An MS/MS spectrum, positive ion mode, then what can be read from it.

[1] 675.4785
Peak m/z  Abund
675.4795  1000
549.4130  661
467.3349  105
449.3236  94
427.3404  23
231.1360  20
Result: Ranked ion formulas (unconfirmed): C38H68NaO8+ 0.10. tR 6.7 min.

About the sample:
Organism: Amycolatopsis
Acquired on: Q-Exactive
Study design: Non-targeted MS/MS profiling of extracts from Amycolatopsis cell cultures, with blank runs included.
Preparation in this study: Cell culture extracts analysed by LC-MS/MS on a Q-Exactive instrument.
Material: cell culture extract
Method: Q-Exactive LC-MS/MS
Project: Amycolatopsis Extracts
